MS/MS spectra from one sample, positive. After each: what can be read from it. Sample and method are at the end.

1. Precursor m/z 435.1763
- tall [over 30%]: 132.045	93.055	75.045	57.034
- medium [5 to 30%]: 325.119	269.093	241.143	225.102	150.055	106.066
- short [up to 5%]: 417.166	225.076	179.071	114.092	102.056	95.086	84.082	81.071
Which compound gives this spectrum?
Ion formula probably C21H27N2O8+. Elutes at 11.0 min.
Candidates for C21H26N2O8 [M+H]+, with the chance of each: O=C(Nc1ccc(Cc2ccc(NC(=O)OCC(O)CO)cc2)cc1)OCC(O)CO (in silico) 18%; none of these 82%
Annotated peaks: 325.119 = C18H17N2O4+; 269.093 = C15H13N2O3+; 241.143 = C13H21O4+; 225.102 = C14H13N2O+; 225.076 = C11H13O5+; 150.055 = C8H8NO2+; 132.045 = C8H6NO+; 114.092 = C6H12NO+; 106.066 = C7H8N+; 93.055 = C3H9O3+; 75.045 = C3H7O2+; 57.034 = C3H5O+

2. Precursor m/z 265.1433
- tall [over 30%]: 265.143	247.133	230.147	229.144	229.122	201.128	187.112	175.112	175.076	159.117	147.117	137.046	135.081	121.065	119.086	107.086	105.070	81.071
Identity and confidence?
Likely formula C15H20O4 ([M+H]+, ion C15H21O4+). Elutes at 11.1 min.
Annotated peaks: 265.143 = precursor; 247.133 = C15H19O3+ (H2O lost); 229.122 = C15H17O2+ (2 H2O lost); 201.128 = C14H17O+ (CH2O2 + H2O lost); 187.112 = C13H15O+ (C2H6O3 lost); 175.112 = C12H15O+ (C3H6O3 lost); 175.076 = C11H11O2+ (C4H10O2 lost); 159.117 = C12H15+; 147.117 = C11H15+; 135.081 = C9H11O+; 121.065 = C8H9O+; 119.086 = C9H11+; 107.086 = C8H11+; 105.070 = C8H9+; 81.071 = C6H9+

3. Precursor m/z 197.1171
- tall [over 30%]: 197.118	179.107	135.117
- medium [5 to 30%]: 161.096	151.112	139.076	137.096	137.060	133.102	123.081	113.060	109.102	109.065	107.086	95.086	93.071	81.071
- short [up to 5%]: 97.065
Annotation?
[M+H]+ of C11H16O3; best candidate, uncertain: Loliolide, CC1(C)CC(O)CC2(C)OC(=O)C=C12. Elutes at 11.2 min.
Candidates for C11H16O3 [M+H]+, with the chance of each: Loliolide, CC1(C)CC(O)CC2(C)OC(=O)C=C12 61%; none of these 39%
Annotated peaks: 197.118 = precursor; 179.107 = C11H15O2+ (H2O lost); 161.096 = C11H13O+ (2 H2O lost); 151.112 = C10H15O+ (CH2O2 lost); 139.076 = C8H11O2+ (C3H6O lost); 137.096 = C9H13O+ (C2H4O2 lost); 137.060 = C8H9O2+ (C3H8O lost); 135.117 = C10H15+ (CH2O3 lost); 133.102 = C10H13+ (CH2O2 + H2O lost); 123.081 = C8H11O+ (C3H6O2 lost); 113.060 = C6H9O2+ (C5H8O lost); 109.102 = C8H13+ (C3H4O3 lost); 109.065 = C7H9O+ (C4H8O2 lost); 107.086 = C8H11+ (C3H6O3 lost); 97.065 = C6H9O+; 95.086 = C7H11+; 93.071 = C7H9+; 81.071 = C6H9+

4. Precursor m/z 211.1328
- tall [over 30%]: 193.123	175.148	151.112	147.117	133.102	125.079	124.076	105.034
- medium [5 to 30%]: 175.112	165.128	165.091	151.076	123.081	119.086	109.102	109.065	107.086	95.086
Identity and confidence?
Likely formula C12H18O3 ([M+H]+, ion C12H19O3+). Elutes at 11.2 min.
Candidates for C12H18O3 [M+H]+, with the chance of each: Jasmonic acid, CCC=CCC1C(=O)CCC1CC(=O)O 26%; Botryosphaerinone, CCC=CCC1CC(=O)CC1CC(=O)O 4%; CCC=CCC12OC1CCC2CC(=O)O 3%; none of these 67%
Annotated peaks: 193.123 = C12H17O2+ (H2O lost); 175.112 = C12H15O+ (2 H2O lost); 165.128 = C11H17O+ (CH2O2 lost); 165.091 = C10H13O2+ (C2H6O lost); 151.112 = C10H15O+ (C2H4O2 lost); 151.076 = C9H11O2+ (C3H8O lost); 147.117 = C11H15+ (CH2O2 + H2O lost); 133.102 = C10H13+ (C2H6O3 lost); 123.081 = C8H11O+ (C4H8O2 lost); 119.086 = C9H11+ (C3H8O3 lost); 109.102 = C8H13+; 109.065 = C7H9O+; 107.086 = C8H11+; 105.034 = C7H5O+; 95.086 = C7H11+

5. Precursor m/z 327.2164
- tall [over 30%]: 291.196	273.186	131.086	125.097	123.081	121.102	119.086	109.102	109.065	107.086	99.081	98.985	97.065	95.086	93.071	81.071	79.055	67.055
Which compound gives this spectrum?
Likely formula C18H30O5 ([M+H]+, ion C18H31O5+). Elutes at 11.2 min.
Annotated peaks: 291.196 = C18H27O3+ (2 H2O lost); 273.186 = C18H25O2+ (3 H2O lost); 131.086 = C10H11+; 125.097 = C8H13O+; 123.081 = C8H11O+; 121.102 = C9H13+; 119.086 = C9H11+; 109.102 = C8H13+; 109.065 = C7H9O+; 107.086 = C8H11+; 99.081 = C6H11O+; 97.065 = C6H9O+; 95.086 = C7H11+; 93.071 = C7H9+; 81.071 = C6H9+; 79.055 = C6H7+; 67.055 = C5H7+

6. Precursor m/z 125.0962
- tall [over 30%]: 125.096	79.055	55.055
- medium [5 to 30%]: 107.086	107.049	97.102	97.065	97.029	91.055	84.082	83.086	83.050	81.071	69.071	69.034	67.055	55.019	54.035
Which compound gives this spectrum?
Mass differences fit H2O to 107.086, C2H4 to 97.065, C2H6O to 79.055, C4H8 to 69.034. Small ions: 107.086 C8H11+, 97.102 C7H13+, 97.065 C6H9O+, 84.082 C5H10N+, 83.086 C6H11+, 83.050 C5H7O+, 81.071 C6H9+, 79.055 C6H7+, 69.071 C5H9+, 69.034 C4H5O+, 67.055 C5H7+, 55.055 C4H7+, 55.019 C3H3O+, 54.035 C3H4N+. Elutes at 11.3 min.

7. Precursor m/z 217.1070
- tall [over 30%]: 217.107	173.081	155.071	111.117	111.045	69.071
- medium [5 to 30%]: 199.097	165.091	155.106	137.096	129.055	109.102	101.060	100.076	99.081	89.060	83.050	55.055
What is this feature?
Likely formula C10H16O5 ([M+H]+, ion C10H17O5+). Elutes at 11.6 min.
Candidates, with the chance of each: Lactone G (AA-DEG), O=C1CCCCC(=O)OCCOCCO1 as [M+H]+ 12%; bis(2-hydroxyethyl) hexanedioate, O=C(CCCCC(=O)OCCO)OCCO as [M+H-H2O]+ 5%; 6-[2-(2-hydroxyethoxy)ethoxy]-6-oxohexanoic acid, O=C(O)CCCCC(=O)OCCOCCO as [M+H-H2O]+ 4%; none of these 79%
Annotated peaks: 217.107 = precursor; 199.097 = C10H15O4+ (H2O lost); 173.081 = C8H13O4+ (C2H4O lost); 155.106 = C9H15O2+ (CH2O3 lost); 155.071 = C8H11O3+ (C2H6O2 lost); 137.096 = C9H13O+ (CH4O4 lost); 129.055 = C6H9O3+ (C4H8O2 lost); 111.117 = C8H15+; 111.045 = C6H7O2+; 109.102 = C8H13+; 101.060 = C5H9O2+; 99.081 = C6H11O+; 89.060 = C4H9O2+; 83.050 = C5H7O+; 69.071 = C5H9+; 55.055 = C4H7+

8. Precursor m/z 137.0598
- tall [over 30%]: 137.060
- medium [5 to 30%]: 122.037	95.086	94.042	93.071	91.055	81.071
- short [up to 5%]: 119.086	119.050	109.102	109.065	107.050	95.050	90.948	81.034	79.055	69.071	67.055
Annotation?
Likely formula C8H8O2 ([M+H]+, ion C8H9O2+). Elutes at 11.7 min.
Annotated peaks: 137.060 = precursor; 122.037 = C7H6O2+•; 119.050 = C8H7O+ (H2O lost); 109.065 = C7H9O+ (CO lost); 107.050 = C7H7O+ (CH2O lost); 95.050 = C6H7O+ (C2H2O lost); 94.042 = C6H6O+•; 93.071 = C7H9+ (CO2 lost); 91.055 = C7H7+ (CH2O2 lost); 81.071 = C6H9+ (C2O2 lost); 79.055 = C6H7+ (C2H2O2 lost); 67.055 = C5H7+ (C3H2O2 lost)

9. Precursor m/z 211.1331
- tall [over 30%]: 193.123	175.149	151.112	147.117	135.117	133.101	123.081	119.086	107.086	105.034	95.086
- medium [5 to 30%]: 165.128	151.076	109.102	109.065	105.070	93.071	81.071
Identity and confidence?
Likely formula C12H18O3 ([M+H]+, ion C12H19O3+). Elutes at 11.7 min.
Annotated peaks: 193.123 = C12H17O2+ (H2O lost); 165.128 = C11H17O+ (CH2O2 lost); 151.112 = C10H15O+ (C2H4O2 lost); 151.076 = C9H11O2+ (C3H8O lost); 147.117 = C11H15+ (CH2O2 + H2O lost); 135.117 = C10H15+ (C2H4O3 lost); 133.101 = C10H13+ (C2H6O3 lost); 123.081 = C8H11O+ (C4H8O2 lost); 119.086 = C9H11+ (C3H8O3 lost); 109.102 = C8H13+; 109.065 = C7H9O+; 107.086 = C8H11+; 105.070 = C8H9+; 105.034 = C7H5O+; 95.086 = C7H11+; 93.071 = C7H9+; 81.071 = C6H9+

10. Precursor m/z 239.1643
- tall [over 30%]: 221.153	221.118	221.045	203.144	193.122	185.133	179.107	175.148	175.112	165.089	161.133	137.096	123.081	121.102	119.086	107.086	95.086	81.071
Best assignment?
Likely formula C14H22O3 ([M+H]+, ion C14H23O3+). Elutes at 11.8 min.
Annotated peaks: 203.144 = C14H19O+ (2 H2O lost); 185.133 = C14H17+ (3 H2O lost); 179.107 = C11H15O2+ (C3H8O lost); 175.148 = C13H19+ (CH2O2 + H2O lost); 175.112 = C12H15O+ (C2H8O2 lost); 161.133 = C12H17+ (C2H6O3 lost); 137.096 = C9H13O+; 123.081 = C8H11O+; 121.102 = C9H13+; 119.086 = C9H11+; 107.086 = C8H11+; 95.086 = C7H11+; 81.071 = C6H9+

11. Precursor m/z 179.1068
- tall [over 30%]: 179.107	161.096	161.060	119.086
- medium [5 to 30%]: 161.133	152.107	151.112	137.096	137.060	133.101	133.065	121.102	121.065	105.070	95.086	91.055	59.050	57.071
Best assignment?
Likely formula C11H14O2 ([M+H]+, ion C11H15O2+). Elutes at 11.8 min.
Annotated peaks: 179.107 = precursor; 161.096 = C11H13O+ (H2O lost); 151.112 = C10H15O+ (CO lost); 137.096 = C9H13O+ (C2H2O lost); 137.060 = C8H9O2+ (C3H6 lost); 133.101 = C10H13+ (CH2O2 lost); 133.065 = C9H9O+ (C2H6O lost); 121.102 = C9H13+ (C2H2O2 lost); 121.065 = C8H9O+ (C3H6O lost); 119.086 = C9H11+ (C2H4O2 lost); 105.070 = C8H9+ (C3H6O2 lost); 95.086 = C7H11+ (C4H4O2 lost); 91.055 = C7H7+ (C4H8O2 lost); 59.050 = C3H7O+; 57.071 = C4H9+

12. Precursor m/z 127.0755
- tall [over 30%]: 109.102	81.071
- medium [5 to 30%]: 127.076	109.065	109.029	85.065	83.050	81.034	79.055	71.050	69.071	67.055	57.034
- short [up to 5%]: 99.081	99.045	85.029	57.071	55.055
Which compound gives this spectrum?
Likely formula C7H10O2 ([M+H]+, ion C7H11O2+). Elutes at 11.8 min.
Annotated peaks: 127.076 = precursor; 109.065 = C7H9O+ (H2O lost); 99.081 = C6H11O+ (CO lost); 85.065 = C5H9O+ (C2H2O lost); 83.050 = C5H7O+ (C2H4O lost); 81.071 = C6H9+ (CH2O2 lost); 81.034 = C5H5O+ (C2H6O lost); 79.055 = C6H7+ (CH4O2 lost); 71.050 = C4H7O+ (C3H4O lost); 69.071 = C5H9+ (C2H2O2 lost); 67.055 = C5H7+ (C2H4O2 lost); 57.071 = C4H9+ (C3H2O2 lost); 57.034 = C3H5O+ (C4H6O lost)

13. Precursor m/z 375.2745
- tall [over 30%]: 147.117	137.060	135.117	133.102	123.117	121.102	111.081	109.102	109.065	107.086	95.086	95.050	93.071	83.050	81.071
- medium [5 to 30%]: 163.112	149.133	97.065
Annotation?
Likely formula C20H38O6 ([M+H]+, ion C20H39O6+). Elutes at 11.8 min.
Annotated peaks: 163.112 = C11H15O+; 149.133 = C11H17+; 147.117 = C11H15+; 137.060 = C8H9O2+; 135.117 = C10H15+; 133.102 = C10H13+; 123.117 = C9H15+; 121.102 = C9H13+; 111.081 = C7H11O+; 109.102 = C8H13+; 109.065 = C7H9O+; 107.086 = C8H11+; 97.065 = C6H9O+; 95.086 = C7H11+; 95.050 = C6H7O+; 93.071 = C7H9+; 83.050 = C5H7O+; 81.071 = C6H9+

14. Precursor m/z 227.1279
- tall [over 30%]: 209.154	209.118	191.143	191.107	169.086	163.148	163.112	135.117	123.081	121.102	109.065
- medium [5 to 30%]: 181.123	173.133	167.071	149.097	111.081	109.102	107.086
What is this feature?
Likely formula C12H18O4 ([M+H]+, ion C12H19O4+). Elutes at 11.8 min.
Annotated peaks: 209.118 = C12H17O3+ (H2O lost); 191.107 = C12H15O2+ (2 H2O lost); 181.123 = C11H17O2+ (CH2O2 lost); 169.086 = C9H13O3+ (C3H6O lost); 167.071 = C9H11O3+ (C3H8O lost); 163.112 = C11H15O+ (CH2O2 + H2O lost); 149.097 = C10H13O+ (C2H6O3 lost); 135.117 = C10H15+ (C2H4O4 lost); 123.081 = C8H11O+; 121.102 = C9H13+; 111.081 = C7H11O+; 109.102 = C8H13+; 109.065 = C7H9O+; 107.086 = C8H11+

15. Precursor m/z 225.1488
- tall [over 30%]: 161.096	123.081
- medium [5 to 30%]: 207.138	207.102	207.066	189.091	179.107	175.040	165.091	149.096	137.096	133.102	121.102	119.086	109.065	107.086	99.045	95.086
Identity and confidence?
Likely formula C13H20O3 ([M+H]+, ion C13H21O3+). Elutes at 11.8 min.
Annotated peaks: 207.138 = C13H19O2+ (H2O lost); 179.107 = C11H15O2+ (C2H6O lost); 165.091 = C10H13O2+ (C3H8O lost); 161.096 = C11H13O+ (C2H8O2 lost); 149.096 = C10H13O+ (C3H8O2 lost); 137.096 = C9H13O+ (C4H8O2 lost); 133.102 = C10H13+ (C3H8O3 lost); 123.081 = C8H11O+; 121.102 = C9H13+; 119.086 = C9H11+; 109.065 = C7H9O+; 107.086 = C8H11+; 99.045 = C5H7O2+; 95.086 = C7H11+

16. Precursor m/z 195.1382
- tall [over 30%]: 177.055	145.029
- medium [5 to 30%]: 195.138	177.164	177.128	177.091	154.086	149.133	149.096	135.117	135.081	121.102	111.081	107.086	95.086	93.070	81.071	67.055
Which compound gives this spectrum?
The ion is C12H19O2+. Elutes at 11.8 min.
Annotated peaks: 195.138 = precursor; 177.128 = C12H17O+ (H2O lost); 149.133 = C11H17+ (CH2O2 lost); 149.096 = C10H13O+ (C2H6O lost); 135.117 = C10H15+ (C2H4O2 lost); 135.081 = C9H11O+ (C3H8O lost); 121.102 = C9H13+ (C3H6O2 lost); 111.081 = C7H11O+ (C5H8O lost); 107.086 = C8H11+ (C4H8O2 lost); 95.086 = C7H11+; 93.070 = C7H9+; 81.071 = C6H9+; 67.055 = C5H7+

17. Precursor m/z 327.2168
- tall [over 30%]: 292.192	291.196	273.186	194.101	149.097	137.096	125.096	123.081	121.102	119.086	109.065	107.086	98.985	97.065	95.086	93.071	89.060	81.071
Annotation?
Likely formula C18H30O5 ([M+H]+, ion C18H31O5+). Elutes at 11.8 min.
Annotated peaks: 291.196 = C18H27O3+ (2 H2O lost); 273.186 = C18H25O2+ (3 H2O lost); 149.097 = C10H13O+; 137.096 = C9H13O+; 125.096 = C8H13O+; 123.081 = C8H11O+; 121.102 = C9H13+; 119.086 = C9H11+; 109.065 = C7H9O+; 107.086 = C8H11+; 97.065 = C6H9O+; 95.086 = C7H11+; 93.071 = C7H9+; 81.071 = C6H9+

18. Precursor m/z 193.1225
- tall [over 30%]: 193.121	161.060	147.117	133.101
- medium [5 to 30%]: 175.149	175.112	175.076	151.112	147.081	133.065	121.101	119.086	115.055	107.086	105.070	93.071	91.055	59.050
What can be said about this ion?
Mass differences fit H2O to 175.112, C2H2O to 151.112, CH2O2 to 147.117, C2H4O2 to 133.101. Small ions: 147.117 C11H15+, 133.101 C10H13+, 121.101 C9H13+, 119.086 C9H11+, 107.086 C8H11+, 105.070 C8H9+, 93.071 C7H9+, 91.055 C7H7+, 59.050 C3H7O+. Elutes at 11.8 min.

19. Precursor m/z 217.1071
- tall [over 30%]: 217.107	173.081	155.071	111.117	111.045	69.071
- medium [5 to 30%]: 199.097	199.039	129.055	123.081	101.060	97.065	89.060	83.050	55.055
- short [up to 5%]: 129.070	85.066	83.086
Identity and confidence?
Likely formula C10H16O5 ([M+H]+, ion C10H17O5+). Elutes at 11.8 min.
Candidates, with the chance of each: Lactone G (AA-DEG), O=C1CCCCC(=O)OCCOCCO1 as [M+H]+ 30%; bis(2-hydroxyethyl) hexanedioate, O=C(CCCCC(=O)OCCO)OCCO as [M+H-H2O]+ 10%; 6-[2-(2-hydroxyethoxy)ethoxy]-6-oxohexanoic acid, O=C(O)CCCCC(=O)OCCOCCO as [M+H-H2O]+ 3%; none of these 57%
Annotated peaks: 217.107 = precursor; 199.097 = C10H15O4+ (H2O lost); 173.081 = C8H13O4+ (C2H4O lost); 155.071 = C8H11O3+ (C2H6O2 lost); 129.055 = C6H9O3+ (C4H8O2 lost); 123.081 = C8H11O+ (C2H6O4 lost); 111.117 = C8H15+; 111.045 = C6H7O2+; 101.060 = C5H9O2+; 97.065 = C6H9O+; 89.060 = C4H9O2+; 85.066 = C5H9O+; 83.086 = C6H11+; 83.050 = C5H7O+; 69.071 = C5H9+; 55.055 = C4H7+

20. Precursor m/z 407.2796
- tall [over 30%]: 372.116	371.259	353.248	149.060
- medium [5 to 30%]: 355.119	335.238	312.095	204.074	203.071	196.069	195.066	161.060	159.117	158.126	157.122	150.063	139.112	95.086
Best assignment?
The ion is C24H39O5+. Likely class: Steroids and steroid derivatives. Elutes at 11.9 min.
Annotated peaks: 371.259 = C24H35O3+ (2 H2O lost); 353.248 = C24H33O2+ (3 H2O lost); 335.238 = C24H31O+ (H8O4 lost); 203.071 = C12H11O3+; 195.066 = C10H11O4+; 161.060 = C10H9O2+; 159.117 = C12H15+; 157.122 = C9H17O2+; 149.060 = C9H9O2+; 139.112 = C9H15O+; 95.086 = C7H11+

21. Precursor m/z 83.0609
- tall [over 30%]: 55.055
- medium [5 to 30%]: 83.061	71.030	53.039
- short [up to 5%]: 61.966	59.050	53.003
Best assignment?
Likely formula C4H6N2 ([M+H]+, ion C4H7N2+). Elutes at 11.9 min.

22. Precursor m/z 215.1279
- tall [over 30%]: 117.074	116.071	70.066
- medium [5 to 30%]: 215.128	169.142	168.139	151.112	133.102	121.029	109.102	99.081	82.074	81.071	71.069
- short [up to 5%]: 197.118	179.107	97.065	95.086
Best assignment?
Mass differences fit CH2O2 + H2O to 151.112. Small ions: 109.102 C8H13+, 99.081 C6H11O+, 81.071 C6H9+, 70.066 C4H8N+. Elutes at 11.9 min.

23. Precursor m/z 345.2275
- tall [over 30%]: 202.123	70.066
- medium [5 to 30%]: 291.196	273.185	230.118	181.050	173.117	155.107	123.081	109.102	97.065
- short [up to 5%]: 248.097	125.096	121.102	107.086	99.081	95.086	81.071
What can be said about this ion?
Mass differences fit 3 H2O to 291.196. Small ions: 109.102 C8H13+, 97.065 C6H9O+, 70.066 C4H8N+. Elutes at 12.0 min.

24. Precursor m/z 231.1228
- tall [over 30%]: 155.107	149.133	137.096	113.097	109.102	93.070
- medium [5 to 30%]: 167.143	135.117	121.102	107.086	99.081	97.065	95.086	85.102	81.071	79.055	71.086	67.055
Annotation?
Ion formula probably C11H19O5+. Elutes at 12.1 min.
Annotated peaks: 155.107 = C9H15O2+ (C2H4O3 lost); 137.096 = C9H13O+ (C2H6O4 lost); 135.117 = C10H15+ (CH4O5 lost); 121.102 = C9H13+; 113.097 = C7H13O+; 109.102 = C8H13+; 107.086 = C8H11+; 99.081 = C6H11O+; 97.065 = C6H9O+; 95.086 = C7H11+; 93.070 = C7H9+; 85.102 = C6H13+; 81.071 = C6H9+; 79.055 = C6H7+; 71.086 = C5H11+; 67.055 = C5H7+

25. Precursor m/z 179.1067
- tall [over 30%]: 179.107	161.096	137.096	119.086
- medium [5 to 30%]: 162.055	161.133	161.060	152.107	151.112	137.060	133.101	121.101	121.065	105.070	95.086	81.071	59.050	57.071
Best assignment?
Likely formula C11H14O2 ([M+H]+, ion C11H15O2+). Elutes at 12.1 min.
Candidates, with the chance of each: Loliolide, CC1(C)CC(O)CC2(C)OC(=O)C=C12 as [M+H-H2O]+ 19%; 4a,7-dimethyl-6,8a-dihydro-5H-chromen-2-one, CC1=CC2OC(=O)C=CC2(C)CC1 as [M+H]+ 4%; none of these 77%
Annotated peaks: 179.107 = precursor; 161.096 = C11H13O+ (H2O lost); 151.112 = C10H15O+ (CO lost); 137.096 = C9H13O+ (C2H2O lost); 137.060 = C8H9O2+ (C3H6 lost); 133.101 = C10H13+ (CH2O2 lost); 121.101 = C9H13+ (C2H2O2 lost); 121.065 = C8H9O+ (C3H6O lost); 119.086 = C9H11+ (C2H4O2 lost); 105.070 = C8H9+ (C3H6O2 lost); 95.086 = C7H11+ (C4H4O2 lost); 81.071 = C6H9+ (C5H6O2 lost); 59.050 = C3H7O+; 57.071 = C4H9+

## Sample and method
Species: Mus musculus
Acquired on: Q-Exactive
Study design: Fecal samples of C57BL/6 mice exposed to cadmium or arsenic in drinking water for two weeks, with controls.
Run details: strain: C57BL/6; medium: drinking water; method: nanoLC Q-Exactive positive DDA; time: 2 weeks exposure; material: feces
Project: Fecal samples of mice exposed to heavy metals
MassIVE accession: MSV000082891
